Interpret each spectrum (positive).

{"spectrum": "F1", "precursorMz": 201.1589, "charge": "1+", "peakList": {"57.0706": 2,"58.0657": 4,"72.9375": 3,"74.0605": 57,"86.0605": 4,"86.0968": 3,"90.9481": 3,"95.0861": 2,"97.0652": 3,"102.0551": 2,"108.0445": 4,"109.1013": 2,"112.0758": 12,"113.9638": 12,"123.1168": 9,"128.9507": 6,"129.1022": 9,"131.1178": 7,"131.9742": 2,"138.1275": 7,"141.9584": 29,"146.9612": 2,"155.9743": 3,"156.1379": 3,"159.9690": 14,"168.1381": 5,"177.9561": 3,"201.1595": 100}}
Best ion formula, uncertain: C10H21N2O2+. RT = 5.5 min.
Peak assignments: 201.1595 C10H21N2O2+ (precursor) | 156.1379 C9H18NO+ | 138.1275 C9H16N+ | 131.1178 C6H15N2O+ | 129.1022 C6H13N2O+ | 123.1168 C9H15+ | 112.0758 C6H10NO+ | 108.0445 C6H6NO+ | 97.0652 C6H9O+ | 95.0861 C7H11+ | 86.0968 C5H12N+ | 86.0605 C4H8NO+ | 74.0605 C3H8NO+ | 58.0657 C3H8N+

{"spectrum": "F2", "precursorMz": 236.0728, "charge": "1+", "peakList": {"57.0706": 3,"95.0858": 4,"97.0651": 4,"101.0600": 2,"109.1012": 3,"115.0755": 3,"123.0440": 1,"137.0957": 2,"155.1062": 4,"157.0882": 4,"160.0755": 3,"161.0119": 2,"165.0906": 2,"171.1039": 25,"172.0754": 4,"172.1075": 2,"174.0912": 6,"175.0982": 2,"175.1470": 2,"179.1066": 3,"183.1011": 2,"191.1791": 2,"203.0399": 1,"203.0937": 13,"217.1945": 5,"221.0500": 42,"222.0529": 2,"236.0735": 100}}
[M+H]+ of C12H13NO2S; best candidate, uncertain: 5-(dimethylamino)naphthalene-1-sulfinic acid, CN(C)c1cccc2c(S(=O)O)cccc12. RT = 5.5 min.
Possible structures for C12H13NO2S [M+H]+ (probability): 51% 5-(dimethylamino)naphthalene-1-sulfinic acid, CN(C)c1cccc2c(S(=O)O)cccc12 | 49% none of these
Peak assignments: 236.0735 C12H14NO2S+ (precursor) | 221.0500 C11H11NO2S+• | 203.0937 C12H13NO2+• | 174.0912 C11H12NO+ | 172.0754 C11H10NO+ | 171.1039 C12H13N+• | 165.0906 C10H13O2+ | 160.0755 C10H10NO+ | 115.0755 C6H11O2+ | 101.0600 C5H9O2+ | 97.0651 C6H9O+ | 95.0858 C7H11+ | 57.0706 C4H9+

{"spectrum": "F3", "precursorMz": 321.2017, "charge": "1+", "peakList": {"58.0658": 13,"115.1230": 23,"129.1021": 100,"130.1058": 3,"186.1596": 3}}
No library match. Tentative formulas, best first: C15H33N2OS2+ 0.15; C15H25N6O2+ 0.08. Fragments with one fitting formula: 129.1021 C6H13N2O+, 115.1230 C6H15N2+, 58.0658 C3H8N+. RT = 5.9 min

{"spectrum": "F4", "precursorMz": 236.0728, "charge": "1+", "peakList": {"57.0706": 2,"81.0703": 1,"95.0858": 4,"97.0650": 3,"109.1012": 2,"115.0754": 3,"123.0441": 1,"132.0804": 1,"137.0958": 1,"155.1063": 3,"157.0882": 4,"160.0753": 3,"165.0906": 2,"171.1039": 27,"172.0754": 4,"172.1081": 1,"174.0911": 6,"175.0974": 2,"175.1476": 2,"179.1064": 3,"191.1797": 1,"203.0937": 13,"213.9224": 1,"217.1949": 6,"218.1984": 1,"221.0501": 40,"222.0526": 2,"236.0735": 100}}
[M+H]+ of C12H13NO2S; best candidate, uncertain: 5-(dimethylamino)naphthalene-1-sulfinic acid, CN(C)c1cccc2c(S(=O)O)cccc12. Class: Naphthalenes. RT = 5.5 min.
Possible structures for C12H13NO2S [M+H]+ (probability): 52% 5-(dimethylamino)naphthalene-1-sulfinic acid, CN(C)c1cccc2c(S(=O)O)cccc12 | 48% none of these
Peak assignments: 236.0735 C12H14NO2S+ (precursor) | 221.0501 C11H11NO2S+• | 203.0937 C12H13NO2+• | 174.0911 C11H12NO+ | 172.0754 C11H10NO+ | 171.1039 C12H13N+• | 165.0906 C10H13O2+ | 160.0753 C10H10NO+ | 157.0882 C11H11N+• | 115.0754 C6H11O2+ | 97.0650 C6H9O+ | 95.0858 C7H11+ | 57.0706 C4H9+

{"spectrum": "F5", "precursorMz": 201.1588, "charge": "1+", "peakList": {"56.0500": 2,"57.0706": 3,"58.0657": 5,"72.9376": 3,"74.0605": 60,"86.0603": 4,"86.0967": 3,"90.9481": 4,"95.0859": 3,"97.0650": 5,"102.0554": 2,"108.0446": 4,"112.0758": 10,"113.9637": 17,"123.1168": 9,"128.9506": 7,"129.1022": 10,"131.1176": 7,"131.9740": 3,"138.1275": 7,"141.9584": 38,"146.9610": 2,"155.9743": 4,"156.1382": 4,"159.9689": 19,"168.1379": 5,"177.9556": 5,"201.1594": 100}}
Best ion formula, uncertain: C10H21N2O2+. RT = 5.5 min.
Peak assignments: 201.1594 C10H21N2O2+ (precursor) | 156.1382 C9H18NO+ | 138.1275 C9H16N+ | 131.1176 C6H15N2O+ | 129.1022 C6H13N2O+ | 123.1168 C9H15+ | 112.0758 C6H10NO+ | 108.0446 C6H6NO+ | 97.0650 C6H9O+ | 95.0859 C7H11+ | 86.0967 C5H12N+ | 86.0603 C4H8NO+ | 74.0605 C3H8NO+ | 58.0657 C3H8N+ | 57.0706 C4H9+

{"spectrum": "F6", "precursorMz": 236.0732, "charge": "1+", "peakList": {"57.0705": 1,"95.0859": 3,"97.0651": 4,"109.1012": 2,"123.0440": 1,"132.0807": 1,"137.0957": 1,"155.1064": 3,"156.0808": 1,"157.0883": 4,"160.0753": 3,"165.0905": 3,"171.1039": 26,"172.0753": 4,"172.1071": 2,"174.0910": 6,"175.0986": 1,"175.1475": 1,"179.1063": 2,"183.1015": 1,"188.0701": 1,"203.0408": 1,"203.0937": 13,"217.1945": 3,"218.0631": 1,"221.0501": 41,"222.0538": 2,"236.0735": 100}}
[M+H]+ of C12H13NO2S; best candidate, uncertain: 5-(dimethylamino)naphthalene-1-sulfinic acid, CN(C)c1cccc2c(S(=O)O)cccc12. Class: Naphthalenes. RT = 5.4 min.
Possible structures for C12H13NO2S [M+H]+ (probability): 52% 5-(dimethylamino)naphthalene-1-sulfinic acid, CN(C)c1cccc2c(S(=O)O)cccc12 | 48% none of these
Peak assignments: 236.0735 C12H14NO2S+ (precursor) | 221.0501 C11H11NO2S+• | 203.0937 C12H13NO2+• | 174.0910 C11H12NO+ | 172.0753 C11H10NO+ | 171.1039 C12H13N+• | 165.0905 C10H13O2+ | 160.0753 C10H10NO+ | 97.0651 C6H9O+ | 95.0859 C7H11+

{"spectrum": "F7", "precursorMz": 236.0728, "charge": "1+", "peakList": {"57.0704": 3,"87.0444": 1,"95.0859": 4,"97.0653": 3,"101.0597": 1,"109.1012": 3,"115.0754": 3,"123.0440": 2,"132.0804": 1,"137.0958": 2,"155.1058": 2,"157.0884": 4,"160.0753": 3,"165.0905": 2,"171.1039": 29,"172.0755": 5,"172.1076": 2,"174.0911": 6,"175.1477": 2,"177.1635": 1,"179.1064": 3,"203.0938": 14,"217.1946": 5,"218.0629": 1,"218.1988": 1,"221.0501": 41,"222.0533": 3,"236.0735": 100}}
[M+H]+ of C12H13NO2S; best candidate, uncertain: 5-(dimethylamino)naphthalene-1-sulfinic acid, CN(C)c1cccc2c(S(=O)O)cccc12. Class: Naphthalenes. RT = 5.6 min.
Possible structures for C12H13NO2S [M+H]+ (probability): 52% 5-(dimethylamino)naphthalene-1-sulfinic acid, CN(C)c1cccc2c(S(=O)O)cccc12 | 48% none of these
Peak assignments: 236.0735 C12H14NO2S+ (precursor) | 221.0501 C11H11NO2S+• | 203.0938 C12H13NO2+• | 174.0911 C11H12NO+ | 172.0755 C11H10NO+ | 171.1039 C12H13N+• | 165.0905 C10H13O2+ | 160.0753 C10H10NO+ | 157.0884 C11H11N+• | 137.0958 C9H13O+ | 115.0754 C6H11O2+ | 97.0653 C6H9O+ | 95.0859 C7H11+ | 57.0704 C4H9+

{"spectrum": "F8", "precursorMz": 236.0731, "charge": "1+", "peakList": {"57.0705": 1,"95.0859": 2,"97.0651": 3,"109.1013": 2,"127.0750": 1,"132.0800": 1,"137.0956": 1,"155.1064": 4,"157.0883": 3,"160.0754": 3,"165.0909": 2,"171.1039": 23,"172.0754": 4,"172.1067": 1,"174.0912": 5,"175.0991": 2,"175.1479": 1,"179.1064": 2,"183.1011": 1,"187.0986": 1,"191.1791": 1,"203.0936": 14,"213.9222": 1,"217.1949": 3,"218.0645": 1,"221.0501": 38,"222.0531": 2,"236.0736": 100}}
[M+H]+ of C12H13NO2S; best candidate, uncertain: 5-(dimethylamino)naphthalene-1-sulfinic acid, CN(C)c1cccc2c(S(=O)O)cccc12. Class: Naphthalenes. RT = 5.4 min.
Possible structures for C12H13NO2S [M+H]+ (probability): 52% 5-(dimethylamino)naphthalene-1-sulfinic acid, CN(C)c1cccc2c(S(=O)O)cccc12 | 48% none of these
Peak assignments: 236.0736 C12H14NO2S+ (precursor) | 221.0501 C11H11NO2S+• | 203.0936 C12H13NO2+• | 174.0912 C11H12NO+ | 172.0754 C11H10NO+ | 171.1039 C12H13N+• | 165.0909 C10H13O2+ | 160.0754 C10H10NO+ | 97.0651 C6H9O+ | 95.0859 C7H11+

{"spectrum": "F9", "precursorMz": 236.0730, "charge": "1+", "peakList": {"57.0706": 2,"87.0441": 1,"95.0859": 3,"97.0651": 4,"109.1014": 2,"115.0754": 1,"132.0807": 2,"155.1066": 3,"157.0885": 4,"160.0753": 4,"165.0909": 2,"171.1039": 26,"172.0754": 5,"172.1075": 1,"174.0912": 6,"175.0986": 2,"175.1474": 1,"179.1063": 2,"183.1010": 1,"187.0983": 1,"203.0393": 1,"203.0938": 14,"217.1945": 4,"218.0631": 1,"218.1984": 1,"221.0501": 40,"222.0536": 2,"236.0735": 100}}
[M+H]+ of C12H13NO2S; best candidate, uncertain: 5-(dimethylamino)naphthalene-1-sulfinic acid, CN(C)c1cccc2c(S(=O)O)cccc12. RT = 5.5 min.
Possible structures for C12H13NO2S [M+H]+ (probability): 52% 5-(dimethylamino)naphthalene-1-sulfinic acid, CN(C)c1cccc2c(S(=O)O)cccc12 | 48% none of these
Peak assignments: 236.0735 C12H14NO2S+ (precursor) | 221.0501 C11H11NO2S+• | 203.0938 C12H13NO2+• | 174.0912 C11H12NO+ | 172.0754 C11H10NO+ | 171.1039 C12H13N+• | 165.0909 C10H13O2+ | 160.0753 C10H10NO+ | 97.0651 C6H9O+ | 95.0859 C7H11+ | 57.0706 C4H9+

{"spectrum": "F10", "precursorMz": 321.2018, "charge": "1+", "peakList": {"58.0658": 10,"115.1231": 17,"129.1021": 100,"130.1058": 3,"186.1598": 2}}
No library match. Tentative formulas, best first: C15H33N2OS2+ 0.11; C15H25N6O2+ 0.09. Fragments with one fitting formula: 129.1021 C6H13N2O+, 115.1231 C6H15N2+, 58.0658 C3H8N+. RT = 5.9 min

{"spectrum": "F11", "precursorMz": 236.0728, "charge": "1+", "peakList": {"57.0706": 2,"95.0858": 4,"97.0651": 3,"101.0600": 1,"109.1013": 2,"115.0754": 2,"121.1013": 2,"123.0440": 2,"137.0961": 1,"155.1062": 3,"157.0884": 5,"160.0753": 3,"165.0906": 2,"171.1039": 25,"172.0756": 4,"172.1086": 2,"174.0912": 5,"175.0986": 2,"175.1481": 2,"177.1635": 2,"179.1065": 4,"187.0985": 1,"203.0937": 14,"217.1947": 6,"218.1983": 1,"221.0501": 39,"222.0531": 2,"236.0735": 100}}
[M+H]+ of C12H13NO2S; best candidate, uncertain: 5-(dimethylamino)naphthalene-1-sulfinic acid, CN(C)c1cccc2c(S(=O)O)cccc12. Class: Naphthalenes. RT = 5.6 min.
Possible structures for C12H13NO2S [M+H]+ (probability): 51% 5-(dimethylamino)naphthalene-1-sulfinic acid, CN(C)c1cccc2c(S(=O)O)cccc12 | 49% none of these
Peak assignments: 236.0735 C12H14NO2S+ (precursor) | 221.0501 C11H11NO2S+• | 203.0937 C12H13NO2+• | 174.0912 C11H12NO+ | 172.0756 C11H10NO+ | 171.1039 C12H13N+• | 165.0906 C10H13O2+ | 160.0753 C10H10NO+ | 157.0884 C11H11N+• | 123.0440 C7H7O2+ | 121.1013 C9H13+ | 115.0754 C6H11O2+ | 97.0651 C6H9O+ | 95.0858 C7H11+ | 57.0706 C4H9+

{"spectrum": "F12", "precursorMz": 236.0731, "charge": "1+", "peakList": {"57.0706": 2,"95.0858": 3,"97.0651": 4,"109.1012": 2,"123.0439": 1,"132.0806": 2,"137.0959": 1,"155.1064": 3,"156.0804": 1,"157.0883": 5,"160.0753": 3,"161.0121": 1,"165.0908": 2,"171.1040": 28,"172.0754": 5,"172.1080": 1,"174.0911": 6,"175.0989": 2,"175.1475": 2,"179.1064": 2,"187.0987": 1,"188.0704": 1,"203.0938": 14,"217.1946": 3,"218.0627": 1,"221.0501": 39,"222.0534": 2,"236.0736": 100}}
[M+H]+ of C12H13NO2S; best candidate, uncertain: 5-(dimethylamino)naphthalene-1-sulfinic acid, CN(C)c1cccc2c(S(=O)O)cccc12. Class: Naphthalenes. RT = 5.4 min.
Possible structures for C12H13NO2S [M+H]+ (probability): 53% 5-(dimethylamino)naphthalene-1-sulfinic acid, CN(C)c1cccc2c(S(=O)O)cccc12 | 47% none of these
Peak assignments: 236.0736 C12H14NO2S+ (precursor) | 221.0501 C11H11NO2S+• | 203.0938 C12H13NO2+• | 174.0911 C11H12NO+ | 172.0754 C11H10NO+ | 171.1040 C12H13N+• | 165.0908 C10H13O2+ | 160.0753 C10H10NO+ | 157.0883 C11H11N+• | 132.0806 C9H10N+ | 97.0651 C6H9O+ | 95.0858 C7H11+

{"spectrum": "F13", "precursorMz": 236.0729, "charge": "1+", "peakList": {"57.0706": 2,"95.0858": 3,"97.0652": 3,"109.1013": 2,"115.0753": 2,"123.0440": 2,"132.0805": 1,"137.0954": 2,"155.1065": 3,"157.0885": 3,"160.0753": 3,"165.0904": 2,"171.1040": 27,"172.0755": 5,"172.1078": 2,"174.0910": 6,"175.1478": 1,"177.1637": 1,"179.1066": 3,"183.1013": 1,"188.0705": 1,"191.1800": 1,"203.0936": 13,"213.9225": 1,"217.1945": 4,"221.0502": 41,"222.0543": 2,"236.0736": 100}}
[M+H]+ of C12H13NO2S; best candidate, uncertain: 5-(dimethylamino)naphthalene-1-sulfinic acid, CN(C)c1cccc2c(S(=O)O)cccc12. Class: Naphthalenes. RT = 5.5 min.
Possible structures for C12H13NO2S [M+H]+ (probability): 52% 5-(dimethylamino)naphthalene-1-sulfinic acid, CN(C)c1cccc2c(S(=O)O)cccc12 | 48% none of these
Peak assignments: 236.0736 C12H14NO2S+ (precursor) | 221.0502 C11H11NO2S+• | 203.0936 C12H13NO2+• | 174.0910 C11H12NO+ | 172.0755 C11H10NO+ | 171.1040 C12H13N+• | 165.0904 C10H13O2+ | 160.0753 C10H10NO+ | 137.0954 C9H13O+ | 115.0753 C6H11O2+ | 97.0652 C6H9O+ | 95.0858 C7H11+ | 57.0706 C4H9+

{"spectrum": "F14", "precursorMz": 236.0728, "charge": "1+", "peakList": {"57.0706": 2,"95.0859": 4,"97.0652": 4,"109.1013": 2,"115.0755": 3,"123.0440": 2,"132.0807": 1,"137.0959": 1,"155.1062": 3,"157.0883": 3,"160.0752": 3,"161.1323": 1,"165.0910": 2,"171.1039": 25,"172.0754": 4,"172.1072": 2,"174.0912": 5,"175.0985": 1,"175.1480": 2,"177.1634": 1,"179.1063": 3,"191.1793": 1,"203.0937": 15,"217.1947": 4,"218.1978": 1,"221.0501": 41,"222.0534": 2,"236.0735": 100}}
[M+H]+ of C12H13NO2S; best candidate, uncertain: 5-(dimethylamino)naphthalene-1-sulfinic acid, CN(C)c1cccc2c(S(=O)O)cccc12. RT = 5.6 min.
Possible structures for C12H13NO2S [M+H]+ (probability): 52% 5-(dimethylamino)naphthalene-1-sulfinic acid, CN(C)c1cccc2c(S(=O)O)cccc12 | 48% none of these
Peak assignments: 236.0735 C12H14NO2S+ (precursor) | 221.0501 C11H11NO2S+• | 203.0937 C12H13NO2+• | 174.0912 C11H12NO+ | 172.0754 C11H10NO+ | 171.1039 C12H13N+• | 165.0910 C10H13O2+ | 160.0752 C10H10NO+ | 115.0755 C6H11O2+ | 97.0652 C6H9O+ | 95.0859 C7H11+ | 57.0706 C4H9+

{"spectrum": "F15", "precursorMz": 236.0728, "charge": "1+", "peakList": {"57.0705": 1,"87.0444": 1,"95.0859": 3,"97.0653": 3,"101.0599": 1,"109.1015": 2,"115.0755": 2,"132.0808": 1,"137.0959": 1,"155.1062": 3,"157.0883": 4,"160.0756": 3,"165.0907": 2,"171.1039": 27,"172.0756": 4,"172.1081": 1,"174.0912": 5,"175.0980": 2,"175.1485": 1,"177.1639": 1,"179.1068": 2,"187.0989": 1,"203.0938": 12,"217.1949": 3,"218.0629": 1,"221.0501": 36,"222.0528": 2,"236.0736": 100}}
[M+H]+ of C12H13NO2S; best candidate, uncertain: 5-(dimethylamino)naphthalene-1-sulfinic acid, CN(C)c1cccc2c(S(=O)O)cccc12. Class: Naphthalenes. RT = 5.5 min.
Possible structures for C12H13NO2S [M+H]+ (probability): 52% 5-(dimethylamino)naphthalene-1-sulfinic acid, CN(C)c1cccc2c(S(=O)O)cccc12 | 48% none of these
Peak assignments: 236.0736 C12H14NO2S+ (precursor) | 221.0501 C11H11NO2S+• | 203.0938 C12H13NO2+• | 174.0912 C11H12NO+ | 172.0756 C11H10NO+ | 171.1039 C12H13N+• | 165.0907 C10H13O2+ | 160.0756 C10H10NO+ | 157.0883 C11H11N+• | 115.0755 C6H11O2+ | 97.0653 C6H9O+ | 95.0859 C7H11+

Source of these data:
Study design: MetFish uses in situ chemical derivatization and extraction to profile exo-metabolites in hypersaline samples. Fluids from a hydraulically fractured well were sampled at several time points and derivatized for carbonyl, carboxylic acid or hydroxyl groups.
Run details: method: carboxylic derivatization; run type: blank
Data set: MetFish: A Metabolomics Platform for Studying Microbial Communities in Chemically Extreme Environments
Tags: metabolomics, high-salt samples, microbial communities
